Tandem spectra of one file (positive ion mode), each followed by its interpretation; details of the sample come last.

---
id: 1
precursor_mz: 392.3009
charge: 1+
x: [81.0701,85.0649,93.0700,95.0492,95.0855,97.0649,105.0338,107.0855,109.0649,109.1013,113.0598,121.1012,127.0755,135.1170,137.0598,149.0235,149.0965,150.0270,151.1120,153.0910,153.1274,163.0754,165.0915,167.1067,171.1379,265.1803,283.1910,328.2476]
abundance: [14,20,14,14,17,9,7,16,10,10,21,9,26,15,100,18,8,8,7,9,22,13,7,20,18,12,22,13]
label: ["C6H9+","C5H9O+","C7H9+","C6H7O+","C7H11+","C6H9O+","C7H5O+","C8H11+","C7H9O+","C8H13+","C6H9O2+","C9H13+","C7H11O2+","C10H15+","C8H9O2+",null,"C10H13O+",null,"C10H15O+","C9H13O2+","C10H17O+","C10H11O2+","C10H13O2+","C10H15O2+","C10H19O2+",null,null,"C18H34NO4+ (C2H8O2 lost)"]
Call: Ion formula probably C20H42NO6+. Elutes at 9.9 min.

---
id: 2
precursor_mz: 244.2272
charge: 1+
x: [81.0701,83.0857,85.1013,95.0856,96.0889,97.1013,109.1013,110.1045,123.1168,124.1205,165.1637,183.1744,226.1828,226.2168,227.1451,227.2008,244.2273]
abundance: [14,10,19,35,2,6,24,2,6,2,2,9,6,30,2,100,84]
label: ["C6H9+","C6H11+","C6H13+","C7H11+",null,"C7H13+","C8H13+",null,"C9H15+",null,null,"C12H23O+ (C2H7NO lost)",null,"C14H28NO+ (H2O lost)",null,"C14H27O2+ (NH3 lost)","precursor"]
Call: [M+H]+ of C14H29NO2; a weak lead is N-lauroylethanolamine, CCCCCCCCCCCC(=O)NCCO or something close to it. Class: Organonitrogen compounds. Elutes at 9.9 min.
Ranked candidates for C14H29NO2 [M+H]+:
  N-lauroylethanolamine, CCCCCCCCCCCC(=O)NCCO (51%)
  N-(3-hydroxypropyl)undecanamide, CCCCCCCCCCC(=O)NCCCO (11%)
  2-aminoethyl dodecanoate, CCCCCCCCCCCC(=O)OCCN (5%)
  not listed (33%)

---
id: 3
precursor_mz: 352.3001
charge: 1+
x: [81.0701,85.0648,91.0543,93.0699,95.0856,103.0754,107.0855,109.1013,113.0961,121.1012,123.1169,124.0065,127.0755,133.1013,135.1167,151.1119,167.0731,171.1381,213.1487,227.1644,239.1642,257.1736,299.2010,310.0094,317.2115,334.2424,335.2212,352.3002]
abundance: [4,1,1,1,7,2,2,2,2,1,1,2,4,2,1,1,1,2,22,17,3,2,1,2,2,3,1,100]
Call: Fragments with one fitting formula: 135.1167 C10H15+, 133.1013 C10H13+, 127.0755 C7H11O2+, 123.1169 C9H15+, 121.1012 C9H13+, 113.0961 C7H13O+, 109.1013 C8H13+, 107.0855 C8H11+, 103.0754 C5H11O2+, 95.0856 C7H11+, 93.0699 C7H9+, 91.0543 C7H7+, 85.0648 C5H9O+, 81.0701 C6H9+. Elutes at 9.9 min.

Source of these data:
Source given for the study: environmental samples
MS platform: Q Exactive
Study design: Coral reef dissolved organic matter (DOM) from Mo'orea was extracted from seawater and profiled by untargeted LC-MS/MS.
Material: seawater DOM (PPL extract)
Method: Q Exactive LC-MS/MS, PPL extract
Setting: coral reef, Mo'orea
Data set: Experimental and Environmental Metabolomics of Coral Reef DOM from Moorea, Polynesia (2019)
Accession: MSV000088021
